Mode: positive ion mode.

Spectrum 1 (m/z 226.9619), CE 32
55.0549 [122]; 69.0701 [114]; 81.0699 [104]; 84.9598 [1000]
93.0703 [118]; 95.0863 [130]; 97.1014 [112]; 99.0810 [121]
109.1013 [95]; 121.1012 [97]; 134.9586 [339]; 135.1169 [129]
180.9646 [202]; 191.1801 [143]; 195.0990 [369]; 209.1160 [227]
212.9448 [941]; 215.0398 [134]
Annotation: Not annotated. The spectrum may be mixed. RT = 13.8 min

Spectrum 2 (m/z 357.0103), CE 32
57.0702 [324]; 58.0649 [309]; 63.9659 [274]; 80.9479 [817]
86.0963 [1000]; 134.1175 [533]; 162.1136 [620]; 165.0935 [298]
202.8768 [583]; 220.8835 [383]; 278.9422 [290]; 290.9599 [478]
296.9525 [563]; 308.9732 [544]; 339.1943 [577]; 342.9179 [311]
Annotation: Likely inorganic or metal-containing ion. This scan alone may not settle the call. (p = 0.78) The spectrum may be mixed. RT = 13.8 min

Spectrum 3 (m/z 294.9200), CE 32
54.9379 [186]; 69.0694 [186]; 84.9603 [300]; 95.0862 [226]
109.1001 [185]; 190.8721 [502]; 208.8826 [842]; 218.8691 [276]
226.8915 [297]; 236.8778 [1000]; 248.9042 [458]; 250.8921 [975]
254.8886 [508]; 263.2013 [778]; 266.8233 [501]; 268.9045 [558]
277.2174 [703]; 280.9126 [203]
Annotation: Likely inorganic or metal-containing ion. (p = 0.80) The spectrum may be mixed. RT = 13.7 min

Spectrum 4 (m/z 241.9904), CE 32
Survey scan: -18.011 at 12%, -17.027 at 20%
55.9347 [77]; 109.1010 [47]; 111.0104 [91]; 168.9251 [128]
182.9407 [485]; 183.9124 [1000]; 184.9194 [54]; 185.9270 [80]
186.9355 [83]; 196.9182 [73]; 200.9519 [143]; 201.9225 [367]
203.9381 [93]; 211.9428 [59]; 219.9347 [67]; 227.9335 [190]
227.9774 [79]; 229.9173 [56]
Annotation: Likely inorganic or metal-containing ion. (p = 0.80). RT = 13.8 min

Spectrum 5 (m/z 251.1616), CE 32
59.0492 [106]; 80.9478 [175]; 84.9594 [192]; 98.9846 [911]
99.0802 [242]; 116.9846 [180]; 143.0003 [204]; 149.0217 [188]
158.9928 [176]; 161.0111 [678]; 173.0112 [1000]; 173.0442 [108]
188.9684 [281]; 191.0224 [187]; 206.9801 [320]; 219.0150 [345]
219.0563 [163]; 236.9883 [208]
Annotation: Low-mass fragments fit 99.0802 C6H11O+, 59.0492 C3H7O+. The spectrum may be mixed. RT = 13.8 min

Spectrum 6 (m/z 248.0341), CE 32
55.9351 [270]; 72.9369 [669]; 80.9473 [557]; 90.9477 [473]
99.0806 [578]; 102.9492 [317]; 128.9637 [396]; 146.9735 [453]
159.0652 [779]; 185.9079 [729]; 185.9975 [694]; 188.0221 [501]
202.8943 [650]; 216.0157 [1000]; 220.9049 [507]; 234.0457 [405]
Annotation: Likely inorganic or metal-containing ion. (p = 0.80). RT = 13.8 min

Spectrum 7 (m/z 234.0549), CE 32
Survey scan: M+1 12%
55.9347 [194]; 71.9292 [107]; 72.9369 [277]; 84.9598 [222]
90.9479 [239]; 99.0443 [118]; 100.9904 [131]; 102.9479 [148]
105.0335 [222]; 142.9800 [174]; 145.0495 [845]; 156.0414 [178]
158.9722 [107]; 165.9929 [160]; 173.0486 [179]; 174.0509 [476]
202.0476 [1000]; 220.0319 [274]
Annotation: Neutral losses: C5H8 to 165.9929. Low-mass fragments fit 145.0495 C6H9O4+, 99.0443 C5H7O2+. RT = 13.8 min

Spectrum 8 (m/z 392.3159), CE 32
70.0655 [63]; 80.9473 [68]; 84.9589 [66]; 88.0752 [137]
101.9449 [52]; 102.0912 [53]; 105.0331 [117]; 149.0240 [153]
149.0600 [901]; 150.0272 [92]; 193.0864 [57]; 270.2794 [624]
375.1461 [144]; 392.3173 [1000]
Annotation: Ion formula probably C24H42NO3+. (p = 0.71). RT = 13.8 min.
Chance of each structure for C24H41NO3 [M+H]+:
- CCCCCCCCCCCCCN(CCO)CCOC(=O)c1ccccc1 (in silico), p=0.19
- none of these, p=0.81
Peak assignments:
- 70.0655 C4H8N+
- 88.0752 C4H10NO+
- 102.0912 C5H12NO+
- 105.0331 C7H5O+
- 149.0240 C8H5O3+
- 149.0600 C9H9O2+
- 193.0864 C11H13O3+
- 270.2794 C17H36NO+
- 392.3173 C24H42NO3+ precursor

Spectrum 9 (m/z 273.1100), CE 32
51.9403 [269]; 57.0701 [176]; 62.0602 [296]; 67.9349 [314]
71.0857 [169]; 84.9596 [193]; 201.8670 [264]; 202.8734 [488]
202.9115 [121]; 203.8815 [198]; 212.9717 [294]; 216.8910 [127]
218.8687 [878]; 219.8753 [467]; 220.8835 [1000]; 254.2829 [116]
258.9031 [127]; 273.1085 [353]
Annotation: Likely inorganic or metal-containing ion. (p = 0.80) The spectrum may be mixed. RT = 13.8 min

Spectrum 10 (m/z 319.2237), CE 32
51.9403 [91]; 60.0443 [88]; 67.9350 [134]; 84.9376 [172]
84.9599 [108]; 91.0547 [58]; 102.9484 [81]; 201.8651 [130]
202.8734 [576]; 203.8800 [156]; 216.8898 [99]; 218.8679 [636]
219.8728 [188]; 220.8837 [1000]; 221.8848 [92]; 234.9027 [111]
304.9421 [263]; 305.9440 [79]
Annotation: Low-mass fragments fit 91.0547 C7H7+, 60.0443 C2H6NO+. The spectrum may be mixed. RT = 13.8 min

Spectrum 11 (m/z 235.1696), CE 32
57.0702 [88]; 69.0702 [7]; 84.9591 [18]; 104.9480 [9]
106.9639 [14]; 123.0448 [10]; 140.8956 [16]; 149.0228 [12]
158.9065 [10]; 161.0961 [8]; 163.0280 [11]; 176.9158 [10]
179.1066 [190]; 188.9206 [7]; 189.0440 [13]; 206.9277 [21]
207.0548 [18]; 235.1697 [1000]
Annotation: Ion C15H23O2+, likely [M+H]+ of C15H22O2; structure open. This scan alone may not settle the call. (p = 0.73) The spectrum may be mixed. RT = 13.8 min.
Peak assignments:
- 57.0702 C4H9+
- 123.0448 C7H7O2+
- 161.0961 C11H13O+ (C4H10O lost)
- 179.1066 C11H15O2+ (C4H8 lost)
- 235.1697 C15H23O2+ precursor

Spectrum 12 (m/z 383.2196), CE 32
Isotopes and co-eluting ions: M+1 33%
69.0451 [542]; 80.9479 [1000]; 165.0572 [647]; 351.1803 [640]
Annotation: Ion formula probably C22H32NaO4+. This scan alone may not settle the call. RT = 13.8 min

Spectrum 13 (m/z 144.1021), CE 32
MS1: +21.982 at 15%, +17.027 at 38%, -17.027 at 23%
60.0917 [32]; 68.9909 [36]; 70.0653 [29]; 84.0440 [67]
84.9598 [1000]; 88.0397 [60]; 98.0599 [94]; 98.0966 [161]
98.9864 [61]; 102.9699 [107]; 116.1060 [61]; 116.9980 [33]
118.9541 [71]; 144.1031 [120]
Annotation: Ion formula C7H14NO2+; adduct and structure open. Some main peaks are unassigned, so the spectrum may be mixed. RT = 13.8 min

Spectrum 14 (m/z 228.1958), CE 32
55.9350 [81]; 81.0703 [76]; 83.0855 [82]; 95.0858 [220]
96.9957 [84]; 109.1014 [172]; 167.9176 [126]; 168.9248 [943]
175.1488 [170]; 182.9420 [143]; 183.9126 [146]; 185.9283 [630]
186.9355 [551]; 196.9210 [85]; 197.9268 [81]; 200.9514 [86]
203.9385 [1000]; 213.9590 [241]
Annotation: Ion formula probably C13H26NO2+. The call may need more than this one scan. Some main peaks are unassigned, so the spectrum may be mixed. The spectrum may be mixed. RT = 13.8 min

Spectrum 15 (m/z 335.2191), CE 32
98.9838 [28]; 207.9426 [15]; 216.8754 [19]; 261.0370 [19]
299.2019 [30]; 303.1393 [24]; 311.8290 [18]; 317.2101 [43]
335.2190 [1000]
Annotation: Ion C18H32NaO4+, likely [M+Na]+ of C18H32O4; structure open. The spectrum may be mixed. RT = 13.8 min

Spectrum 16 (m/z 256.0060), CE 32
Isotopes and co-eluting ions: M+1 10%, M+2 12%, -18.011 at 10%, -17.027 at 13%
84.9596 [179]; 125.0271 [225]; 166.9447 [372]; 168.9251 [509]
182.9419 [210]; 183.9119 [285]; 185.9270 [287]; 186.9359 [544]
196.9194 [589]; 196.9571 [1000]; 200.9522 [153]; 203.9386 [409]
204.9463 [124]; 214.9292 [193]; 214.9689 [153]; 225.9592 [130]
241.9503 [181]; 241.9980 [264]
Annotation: Likely inorganic or metal-containing ion. (p = 0.80). RT = 13.8 min

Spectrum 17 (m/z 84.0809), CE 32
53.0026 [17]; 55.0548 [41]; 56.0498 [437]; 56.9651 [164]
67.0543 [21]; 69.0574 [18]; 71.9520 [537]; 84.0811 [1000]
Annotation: Ion formula C5H10N+; adduct and structure open. May be an in-source fragment. The spectrum may be mixed. RT = 13.7 min

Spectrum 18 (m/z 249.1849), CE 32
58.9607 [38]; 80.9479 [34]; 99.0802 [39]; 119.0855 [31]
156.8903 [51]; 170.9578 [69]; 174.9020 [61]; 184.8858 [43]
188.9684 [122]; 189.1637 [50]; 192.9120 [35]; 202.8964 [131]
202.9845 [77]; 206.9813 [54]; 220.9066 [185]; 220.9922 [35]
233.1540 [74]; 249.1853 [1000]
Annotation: Ion formula probably C16H25O2+. The spectrum may be mixed. RT = 13.8 min

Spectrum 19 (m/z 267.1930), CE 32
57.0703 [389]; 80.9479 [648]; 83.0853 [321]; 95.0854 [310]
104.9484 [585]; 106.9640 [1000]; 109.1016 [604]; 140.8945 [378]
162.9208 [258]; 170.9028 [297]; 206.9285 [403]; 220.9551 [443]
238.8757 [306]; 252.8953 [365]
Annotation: Likely inorganic or metal-containing ion. This scan alone may not settle the call. (p = 0.78) The spectrum may be mixed. RT = 13.8 min

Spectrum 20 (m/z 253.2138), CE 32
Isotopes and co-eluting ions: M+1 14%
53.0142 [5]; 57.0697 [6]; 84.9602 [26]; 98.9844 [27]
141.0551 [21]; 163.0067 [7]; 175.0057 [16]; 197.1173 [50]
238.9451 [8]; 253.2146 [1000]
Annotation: Low-mass fragments fit 57.0697 C4H9+. RT = 13.8 min

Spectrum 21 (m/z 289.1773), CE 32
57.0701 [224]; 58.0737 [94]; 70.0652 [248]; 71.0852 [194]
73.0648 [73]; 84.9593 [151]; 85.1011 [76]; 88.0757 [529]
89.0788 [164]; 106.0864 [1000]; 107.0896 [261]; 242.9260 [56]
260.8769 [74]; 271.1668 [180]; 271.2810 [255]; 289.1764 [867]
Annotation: Low-mass fragments fit 106.0864 C4H12NO2+, 88.0757 C4H10NO+, 85.1011 C6H13+, 73.0648 C4H9O+, 71.0852 C5H11+, 70.0652 C4H8N+, 57.0701 C4H9+. The spectrum may be mixed. RT = 13.8 min

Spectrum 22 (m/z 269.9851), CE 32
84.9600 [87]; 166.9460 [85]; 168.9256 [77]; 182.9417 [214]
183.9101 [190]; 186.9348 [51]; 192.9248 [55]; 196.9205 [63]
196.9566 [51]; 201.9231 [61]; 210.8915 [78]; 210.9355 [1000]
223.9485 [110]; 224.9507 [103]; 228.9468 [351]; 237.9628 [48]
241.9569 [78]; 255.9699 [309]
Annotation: Likely inorganic or metal-containing ion. (p = 0.80). RT = 13.8 min

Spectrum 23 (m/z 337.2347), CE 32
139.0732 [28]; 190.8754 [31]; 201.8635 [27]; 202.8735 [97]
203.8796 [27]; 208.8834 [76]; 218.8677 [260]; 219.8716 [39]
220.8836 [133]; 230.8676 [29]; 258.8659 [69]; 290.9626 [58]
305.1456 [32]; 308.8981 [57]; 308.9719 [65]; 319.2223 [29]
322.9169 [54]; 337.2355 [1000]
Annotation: Ion formula probably C18H34NaO4+. This ion alone may not settle the call. The spectrum may be mixed. RT = 13.7 min

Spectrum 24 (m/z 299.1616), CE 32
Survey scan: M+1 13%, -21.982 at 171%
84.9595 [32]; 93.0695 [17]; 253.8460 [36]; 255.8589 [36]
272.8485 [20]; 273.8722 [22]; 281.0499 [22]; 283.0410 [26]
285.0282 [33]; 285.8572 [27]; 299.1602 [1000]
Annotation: Ion formula C17H24NaO3+; adduct and structure open. This scan alone may not settle the call. RT = 13.8 min

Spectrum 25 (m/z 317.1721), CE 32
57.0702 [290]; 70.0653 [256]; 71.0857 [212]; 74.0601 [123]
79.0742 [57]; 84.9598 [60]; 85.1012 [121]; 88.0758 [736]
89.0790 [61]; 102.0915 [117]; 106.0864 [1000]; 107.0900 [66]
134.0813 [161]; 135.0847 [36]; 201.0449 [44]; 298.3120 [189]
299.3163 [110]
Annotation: Low-mass fragments fit 134.0813 C5H12NO3+, 106.0864 C4H12NO2+, 102.0915 C5H12NO+, 88.0758 C4H10NO+, 85.1012 C6H13+, 74.0601 C3H8NO+, 71.0857 C5H11+, 70.0653 C4H8N+, 57.0702 C4H9+. The spectrum may be mixed. RT = 13.8 min

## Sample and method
MS platform: Thermo Q Exactive HF-X Orbitrap
Preparation in this study: Seminal plasma (50 µL) extracted with methanol containing tryptophan-d5, dried, reconstituted in water-methanol; reversed-phase UPLC HSS T3 C18, Q Exactive HF-X Orbitrap.
Run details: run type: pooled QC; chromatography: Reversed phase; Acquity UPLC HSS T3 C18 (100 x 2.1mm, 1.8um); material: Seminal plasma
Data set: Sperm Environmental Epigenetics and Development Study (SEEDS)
